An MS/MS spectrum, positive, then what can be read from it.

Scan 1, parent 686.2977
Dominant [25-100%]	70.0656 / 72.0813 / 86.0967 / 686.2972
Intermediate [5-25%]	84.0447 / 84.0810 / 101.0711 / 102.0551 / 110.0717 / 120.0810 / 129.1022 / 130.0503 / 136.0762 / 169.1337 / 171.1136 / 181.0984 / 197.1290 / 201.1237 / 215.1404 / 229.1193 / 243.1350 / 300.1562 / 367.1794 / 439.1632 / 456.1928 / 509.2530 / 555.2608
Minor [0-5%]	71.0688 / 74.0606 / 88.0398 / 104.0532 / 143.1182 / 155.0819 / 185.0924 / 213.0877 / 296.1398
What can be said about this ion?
Tentative composition C26H45N7NaO13+. Another ion of the same compound would help confirm this. RT 186 s.
Annotated peaks: 70.0656 C4H8N+; 72.0813 C4H10N+; 84.0447 C4H6NO+; 84.0810 C5H10N+; 86.0967 C5H12N+; 101.0711 C4H9N2O+; 102.0551 C4H8NO2+; 110.0717 C5H8N3+; 120.0810 C8H10N+; 130.0503 C5H8NO3+; 136.0762 C8H10NO+; 169.1337 C9H17N2O+; 171.1136 C8H15N2O2+; 197.1290 C10H17N2O2+; 201.1237 C9H17N2O3+; 439.1632 C10H27N6O13+; 555.2608 C18H40N6NaO12+ loss of C8H5NO; 686.2972 precursor

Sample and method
Organism or sample type: Mus musculus
Acquired on: Q Exactive
Method: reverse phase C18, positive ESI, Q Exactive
Extract: methanol-water (1:1)
Material: ileum
Study: ABX 3D Mouse Plates 1-16
